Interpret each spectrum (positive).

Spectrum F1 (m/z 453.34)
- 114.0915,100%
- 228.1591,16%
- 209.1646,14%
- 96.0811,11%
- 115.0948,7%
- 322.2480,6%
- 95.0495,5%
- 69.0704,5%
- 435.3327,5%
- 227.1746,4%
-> Low-mass fragments fit 114.0915 C6H12NO+, 96.0811 C6H10N+, 95.0495 C6H7O+, 69.0704 C5H9+. Elutes at 2.7 min.

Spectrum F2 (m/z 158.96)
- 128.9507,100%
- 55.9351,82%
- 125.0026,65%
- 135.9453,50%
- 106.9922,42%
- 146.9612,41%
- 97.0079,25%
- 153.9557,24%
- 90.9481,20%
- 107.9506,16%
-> Likely inorganic or metal-containing ion. Elutes at 2.7 min.

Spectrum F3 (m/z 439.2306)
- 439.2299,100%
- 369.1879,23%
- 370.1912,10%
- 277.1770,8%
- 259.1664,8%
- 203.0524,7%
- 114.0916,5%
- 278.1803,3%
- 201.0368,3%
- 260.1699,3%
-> Low-mass fragments fit 114.0916 C6H12NO+. Elutes at 2.7 min.

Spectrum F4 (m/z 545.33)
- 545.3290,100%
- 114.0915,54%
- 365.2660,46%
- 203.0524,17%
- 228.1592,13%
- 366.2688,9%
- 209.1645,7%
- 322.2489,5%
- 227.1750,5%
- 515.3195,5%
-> Low-mass fragments fit 114.0915 C6H12NO+. Elutes at 2.7 min.

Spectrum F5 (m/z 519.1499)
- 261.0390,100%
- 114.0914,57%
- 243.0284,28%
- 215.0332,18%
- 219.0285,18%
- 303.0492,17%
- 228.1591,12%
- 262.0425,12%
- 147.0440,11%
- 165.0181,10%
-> Low-mass fragments fit 114.0914 C6H12NO+. Elutes at 2.7 min.

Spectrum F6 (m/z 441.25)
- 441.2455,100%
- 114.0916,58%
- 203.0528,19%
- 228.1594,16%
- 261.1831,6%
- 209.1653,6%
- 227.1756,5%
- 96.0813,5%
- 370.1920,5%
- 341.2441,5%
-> Low-mass fragments fit 114.0916 C6H12NO+, 96.0813 C6H10N+. Elutes at 2.7 min.

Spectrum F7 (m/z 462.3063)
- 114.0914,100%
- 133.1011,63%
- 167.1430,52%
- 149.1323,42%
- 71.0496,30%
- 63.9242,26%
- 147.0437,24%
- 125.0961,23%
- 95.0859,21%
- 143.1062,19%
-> Low-mass fragments fit 167.1430 C11H19O+, 149.1323 C11H17+, 125.0961 C8H13O+, 114.0914 C6H12NO+, 95.0859 C7H11+, 71.0496 C4H7O+. Elutes at 2.8 min.

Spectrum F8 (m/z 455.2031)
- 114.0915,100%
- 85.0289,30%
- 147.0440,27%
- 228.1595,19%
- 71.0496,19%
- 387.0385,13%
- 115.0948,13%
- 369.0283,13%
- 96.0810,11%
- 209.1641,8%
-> Low-mass fragments fit 114.0915 C6H12NO+, 96.0810 C6H10N+, 85.0289 C4H5O2+, 71.0496 C4H7O+. Elutes at 2.8 min.

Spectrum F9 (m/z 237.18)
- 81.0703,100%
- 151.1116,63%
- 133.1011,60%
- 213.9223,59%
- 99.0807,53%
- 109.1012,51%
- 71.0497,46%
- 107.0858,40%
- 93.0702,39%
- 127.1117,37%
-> Not annotated. Elutes at 2.8 min.

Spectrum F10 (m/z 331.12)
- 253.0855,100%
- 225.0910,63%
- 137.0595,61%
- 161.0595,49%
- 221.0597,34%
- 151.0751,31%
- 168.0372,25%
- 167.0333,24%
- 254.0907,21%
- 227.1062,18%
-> Reads as calcium adduct ion (CaC11H28O6Cl+). Elutes at 2.8 min.

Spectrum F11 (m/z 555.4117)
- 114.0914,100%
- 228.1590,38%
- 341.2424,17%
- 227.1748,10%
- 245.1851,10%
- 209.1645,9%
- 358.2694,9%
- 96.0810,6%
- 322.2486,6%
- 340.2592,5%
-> Low-mass fragments fit 114.0914 C6H12NO+, 96.0810 C6H10N+. Elutes at 2.8 min.

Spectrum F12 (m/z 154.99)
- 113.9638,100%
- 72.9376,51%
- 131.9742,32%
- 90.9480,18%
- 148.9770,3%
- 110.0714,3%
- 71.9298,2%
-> Likely inorganic or metal-containing ion. Elutes at 2.8 min.

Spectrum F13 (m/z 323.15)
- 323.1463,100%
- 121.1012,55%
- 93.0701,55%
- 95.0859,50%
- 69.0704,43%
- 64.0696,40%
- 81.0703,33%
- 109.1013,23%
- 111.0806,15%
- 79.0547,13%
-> Low-mass fragments fit 111.0806 C7H11O+, 109.1013 C8H13+, 95.0859 C7H11+, 93.0701 C7H9+, 81.0703 C6H9+, 79.0547 C6H7+, 69.0704 C5H9+. Elutes at 2.8 min.

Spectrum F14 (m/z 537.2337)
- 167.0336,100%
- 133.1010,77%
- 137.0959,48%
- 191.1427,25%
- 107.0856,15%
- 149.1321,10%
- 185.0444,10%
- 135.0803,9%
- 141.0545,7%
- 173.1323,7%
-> Low-mass fragments fit 173.1323 C13H17+, 149.1321 C11H17+, 141.0545 C7H9O3+, 137.0959 C9H13O+, 135.0803 C9H11O+, 107.0856 C8H11+. Elutes at 2.8 min.

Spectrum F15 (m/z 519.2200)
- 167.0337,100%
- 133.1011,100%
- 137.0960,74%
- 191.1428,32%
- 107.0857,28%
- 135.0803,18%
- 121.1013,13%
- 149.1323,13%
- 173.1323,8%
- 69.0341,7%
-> Low-mass fragments fit 173.1323 C13H17+, 149.1323 C11H17+, 137.0960 C9H13O+, 135.0803 C9H11O+, 107.0857 C8H11+, 69.0341 C4H5O+. Elutes at 2.8 min.

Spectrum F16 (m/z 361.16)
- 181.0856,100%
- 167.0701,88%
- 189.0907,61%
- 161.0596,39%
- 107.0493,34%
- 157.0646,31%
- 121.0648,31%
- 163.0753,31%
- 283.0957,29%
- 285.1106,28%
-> Reads as calcium adduct ion (CaC15H31NO4S+). Elutes at 2.8 min.

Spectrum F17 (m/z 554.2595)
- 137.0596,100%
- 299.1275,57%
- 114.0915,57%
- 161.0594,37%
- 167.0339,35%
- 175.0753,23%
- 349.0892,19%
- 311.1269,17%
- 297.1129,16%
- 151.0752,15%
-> Low-mass fragments fit 114.0915 C6H12NO+. Elutes at 2.8 min.

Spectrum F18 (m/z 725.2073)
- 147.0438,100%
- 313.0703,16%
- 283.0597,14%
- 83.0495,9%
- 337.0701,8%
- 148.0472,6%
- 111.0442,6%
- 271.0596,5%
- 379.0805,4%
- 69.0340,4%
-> Low-mass fragments fit 111.0442 C6H7O2+, 83.0495 C5H7O+. Elutes at 2.9 min.

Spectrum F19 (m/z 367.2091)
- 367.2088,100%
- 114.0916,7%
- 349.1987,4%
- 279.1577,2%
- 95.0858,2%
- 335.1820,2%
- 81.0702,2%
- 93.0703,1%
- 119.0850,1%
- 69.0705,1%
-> Low-mass fragments fit 114.0916 C6H12NO+, 95.0858 C7H11+, 93.0703 C7H9+, 81.0702 C6H9+. Elutes at 2.9 min.

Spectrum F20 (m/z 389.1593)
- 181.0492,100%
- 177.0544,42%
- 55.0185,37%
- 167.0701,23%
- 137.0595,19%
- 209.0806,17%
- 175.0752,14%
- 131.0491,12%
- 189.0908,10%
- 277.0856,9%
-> Unassigned. Elutes at 2.9 min.

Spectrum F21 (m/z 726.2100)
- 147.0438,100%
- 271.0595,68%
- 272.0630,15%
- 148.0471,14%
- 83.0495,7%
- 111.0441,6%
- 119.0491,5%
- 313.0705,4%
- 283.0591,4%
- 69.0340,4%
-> Ion formula probably C36H37O16+. The selected precursor is its M+1 isotope peak. Elutes at 2.9 min.

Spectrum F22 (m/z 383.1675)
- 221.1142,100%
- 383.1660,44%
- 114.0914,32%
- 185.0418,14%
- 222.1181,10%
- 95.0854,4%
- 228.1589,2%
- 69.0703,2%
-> Low-mass fragments fit 114.0914 C6H12NO+. Elutes at 2.9 min.

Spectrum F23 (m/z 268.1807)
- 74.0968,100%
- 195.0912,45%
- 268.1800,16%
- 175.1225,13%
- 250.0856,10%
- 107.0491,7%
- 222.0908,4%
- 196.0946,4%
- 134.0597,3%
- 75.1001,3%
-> Low-mass fragments fit 74.0968 C4H12N+. Elutes at 2.9 min.

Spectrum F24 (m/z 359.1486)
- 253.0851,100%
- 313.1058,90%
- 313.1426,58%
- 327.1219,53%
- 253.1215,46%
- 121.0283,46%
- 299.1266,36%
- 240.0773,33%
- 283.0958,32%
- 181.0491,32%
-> Not annotated. Elutes at 2.9 min.

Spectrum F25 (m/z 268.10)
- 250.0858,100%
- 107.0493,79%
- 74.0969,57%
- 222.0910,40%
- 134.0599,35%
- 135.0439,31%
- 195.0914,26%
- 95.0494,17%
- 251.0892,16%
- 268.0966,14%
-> Low-mass fragments fit 107.0493 C7H7O+, 95.0494 C6H7O+, 74.0969 C4H12N+. Elutes at 2.9 min.

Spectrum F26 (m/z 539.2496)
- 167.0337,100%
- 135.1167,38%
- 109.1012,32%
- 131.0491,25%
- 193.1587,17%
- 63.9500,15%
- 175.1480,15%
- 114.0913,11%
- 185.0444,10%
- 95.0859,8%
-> Low-mass fragments fit 114.0913 C6H12NO+, 109.1012 C8H13+, 95.0859 C7H11+. Elutes at 3.0 min.

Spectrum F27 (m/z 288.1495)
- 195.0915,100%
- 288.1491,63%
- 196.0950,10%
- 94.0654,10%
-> Low-mass fragments fit 94.0654 C6H8N+. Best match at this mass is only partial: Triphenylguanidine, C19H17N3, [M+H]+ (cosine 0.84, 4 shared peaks). Elutes at 3.0 min.

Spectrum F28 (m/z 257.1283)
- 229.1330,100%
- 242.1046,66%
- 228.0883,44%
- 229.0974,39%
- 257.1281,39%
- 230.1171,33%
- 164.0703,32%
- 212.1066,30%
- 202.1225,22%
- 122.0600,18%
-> Low-mass fragments fit 122.0600 C7H8NO+. Elutes at 3.0 min.

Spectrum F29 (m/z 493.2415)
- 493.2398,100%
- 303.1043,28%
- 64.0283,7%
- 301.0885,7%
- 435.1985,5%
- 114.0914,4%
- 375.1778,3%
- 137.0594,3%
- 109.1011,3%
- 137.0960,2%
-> Low-mass fragments fit 137.0960 C9H13O+, 114.0914 C6H12NO+, 109.1011 C8H13+. Elutes at 3.0 min.

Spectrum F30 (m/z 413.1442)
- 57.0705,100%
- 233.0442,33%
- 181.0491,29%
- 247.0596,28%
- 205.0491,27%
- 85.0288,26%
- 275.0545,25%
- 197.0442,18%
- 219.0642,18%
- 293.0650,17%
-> Low-mass fragments fit 85.0288 C4H5O2+. Elutes at 3.0 min.

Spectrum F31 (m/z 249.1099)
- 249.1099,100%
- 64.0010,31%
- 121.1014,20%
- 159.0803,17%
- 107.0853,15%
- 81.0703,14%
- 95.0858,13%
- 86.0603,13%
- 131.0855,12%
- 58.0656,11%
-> Low-mass fragments fit 107.0853 C8H11+, 95.0858 C7H11+, 86.0603 C4H8NO+, 81.0703 C6H9+, 58.0656 C3H8N+. Elutes at 3.0 min.

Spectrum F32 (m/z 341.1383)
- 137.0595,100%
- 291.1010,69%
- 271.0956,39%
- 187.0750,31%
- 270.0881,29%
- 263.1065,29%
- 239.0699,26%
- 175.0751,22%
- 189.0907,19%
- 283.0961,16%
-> Not annotated. Elutes at 3.0 min.

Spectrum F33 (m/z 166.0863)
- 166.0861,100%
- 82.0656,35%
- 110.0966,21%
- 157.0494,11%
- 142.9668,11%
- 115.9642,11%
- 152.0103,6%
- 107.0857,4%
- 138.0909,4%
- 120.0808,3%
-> Low-mass fragments fit 120.0808 C8H10N+, 110.0966 C7H12N+, 107.0857 C8H11+, 82.0656 C5H8N+. Elutes at 3.0 min.

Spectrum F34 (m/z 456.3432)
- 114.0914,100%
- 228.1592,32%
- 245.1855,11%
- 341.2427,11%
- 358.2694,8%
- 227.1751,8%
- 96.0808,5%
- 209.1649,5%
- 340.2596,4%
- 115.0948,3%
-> Low-mass fragments fit 114.0914 C6H12NO+. Elutes at 3.1 min.

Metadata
Source: Euphorbiaceae
Instrument: Q-Exactive Plus
Study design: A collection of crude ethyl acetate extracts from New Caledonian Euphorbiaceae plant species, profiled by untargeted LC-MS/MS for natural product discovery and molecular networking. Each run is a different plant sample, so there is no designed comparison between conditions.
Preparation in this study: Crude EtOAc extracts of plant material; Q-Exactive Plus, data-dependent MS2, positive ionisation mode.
Method: Q-Exactive Plus, ddMS2, positive mode
Material: plant crude extract
Setting: New Caledonia
Extract: ethyl acetate
Project: New Caledonian Euphorbiaceae part1
Accession: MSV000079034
